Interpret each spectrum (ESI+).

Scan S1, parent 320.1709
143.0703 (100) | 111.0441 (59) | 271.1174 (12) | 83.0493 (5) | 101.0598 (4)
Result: Tentatively 6-O-(6-methoxy-6-oxohexanoyl) 1-O-methyl hexanedioate, COC(=O)CCCCC(=O)OC(=O)CCCCC(=O)OC (C14H22O7, [M+NH4]+). Confidence 0.62. tR 10.5 min.
Assigned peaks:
83.0493 = C5H7O+
101.0598 = C5H9O2+
111.0441 = C6H7O2+
143.0703 = C7H11O3+
271.1174 = C13H19O6+ (CH7NO lost)
Candidates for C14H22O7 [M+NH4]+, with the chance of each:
6-O-(6-methoxy-6-oxohexanoyl) 1-O-methyl hexanedioate, COC(=O)CCCCC(=O)OC(=O)CCCCC(=O)OC, p=0.62
7-(6-carboxyhexanoyloxy)-7-oxoheptanoic acid, O=C(O)CCCCCC(=O)OC(=O)CCCCCC(=O)O, p=0.04
not listed, p=0.34

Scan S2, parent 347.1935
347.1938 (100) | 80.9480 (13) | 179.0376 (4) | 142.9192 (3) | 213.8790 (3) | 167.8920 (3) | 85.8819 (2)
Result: The ion is C17H28N2NaO4+. This ion alone may not settle the call. tR 10.6 min.

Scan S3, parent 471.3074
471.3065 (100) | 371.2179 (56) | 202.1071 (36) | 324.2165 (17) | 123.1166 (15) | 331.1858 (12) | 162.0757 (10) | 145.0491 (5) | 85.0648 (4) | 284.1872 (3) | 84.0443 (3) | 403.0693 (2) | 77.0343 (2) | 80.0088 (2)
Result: Tentative composition C24H43N2O7+. Confidence 0.78. tR 11.1 min.
Assigned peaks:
84.0443 = C4H6NO+
85.0648 = C5H9O+
123.1166 = C9H15+
145.0491 = C6H9O4+
162.0757 = C6H12NO4+
202.1071 = C9H16NO4+
324.2165 = C18H30NO4+
331.1858 = C15H27N2O6+
371.2179 = C18H31N2O6+
471.3065 = C24H43N2O7+ (precursor)

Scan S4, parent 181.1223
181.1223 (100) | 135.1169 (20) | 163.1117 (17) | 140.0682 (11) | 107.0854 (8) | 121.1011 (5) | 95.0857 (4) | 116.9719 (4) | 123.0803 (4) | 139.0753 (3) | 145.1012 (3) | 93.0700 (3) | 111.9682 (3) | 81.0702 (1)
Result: Likely Dihydroactinidiolide, CC1(C)CCCC2(C)OC(=O)C=C12 (C11H16O2, [M+H]+). Class: Benzofurans. Confidence 0.82. tR 11.1 min.
Assigned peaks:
81.0702 = C6H9+
93.0700 = C7H9+ (C4H8O2 lost)
95.0857 = C7H11+ (C4H6O2 lost)
107.0854 = C8H11+ (C3H6O2 lost)
121.1011 = C9H13+ (C2H4O2 lost)
123.0803 = C8H11O+ (C3H6O lost)
135.1169 = C10H15+ (CH2O2 lost)
139.0753 = C8H11O2+ (C3H6 lost)
145.1012 = C11H13+ (2 H2O lost)
163.1117 = C11H15O+ (H2O lost)
181.1223 = C11H17O2+ (precursor)
Candidates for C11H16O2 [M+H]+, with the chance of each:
Dihydroactinidiolide, CC1(C)CCCC2(C)OC(=O)C=C12, p=0.82
not listed, p=0.18

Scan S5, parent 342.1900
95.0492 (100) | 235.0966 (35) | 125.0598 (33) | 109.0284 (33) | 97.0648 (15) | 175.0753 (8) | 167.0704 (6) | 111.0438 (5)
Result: Fragments with one fitting formula: 125.0598 C7H9O2+, 97.0648 C6H9O+, 95.0492 C6H7O+. Tentative formulas, best first: C17H28NO6+, score 0.28. tR 11.2 min.

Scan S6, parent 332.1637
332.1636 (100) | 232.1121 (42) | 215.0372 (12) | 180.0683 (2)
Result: Tentative composition C22H22NO2+. This scan alone may not settle the call. Confidence 0.82. tR 11.2 min.
Assigned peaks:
232.1121 = C17H14N+
332.1636 = C22H22NO2+ (precursor)

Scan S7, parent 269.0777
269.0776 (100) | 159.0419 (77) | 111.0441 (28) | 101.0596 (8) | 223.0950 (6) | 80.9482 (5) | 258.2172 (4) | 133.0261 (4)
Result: Fragments with one fitting formula: 111.0441 C6H7O2+. Tentative formulas, best first: C9H18O7P+, score 0.09. tR 11.2 min.

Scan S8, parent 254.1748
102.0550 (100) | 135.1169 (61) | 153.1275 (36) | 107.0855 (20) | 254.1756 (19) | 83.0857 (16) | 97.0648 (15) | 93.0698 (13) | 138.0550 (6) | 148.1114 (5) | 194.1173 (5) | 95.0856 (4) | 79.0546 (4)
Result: Tentatively the lipid FA 10:1 amide of homoserine lactone (C14H23NO3, [M+H]+). Confidence 0.63. tR 11.2 min.
Assigned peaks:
79.0546 = C6H7+
83.0857 = C6H11+
93.0698 = C7H9+
95.0856 = C7H11+
97.0648 = C6H9O+
102.0550 = C4H8NO2+
107.0855 = C8H11+
135.1169 = C10H15+
138.0550 = C7H8NO2+
148.1114 = C10H14N+
153.1275 = C10H17O+
194.1173 = C11H16NO2+ (C3H8O lost)
254.1756 = C14H24NO3+ (precursor)

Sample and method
Sample origin: Serratia plymuthica
Instrument: Q-Exactive
Study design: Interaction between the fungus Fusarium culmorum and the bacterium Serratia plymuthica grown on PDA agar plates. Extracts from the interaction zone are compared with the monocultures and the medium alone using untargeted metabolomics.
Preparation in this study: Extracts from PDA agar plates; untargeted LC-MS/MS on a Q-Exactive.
Sample: medium: PDA agar; treatment: monoculture
Dataset: Fusarium - Serratia Interaction
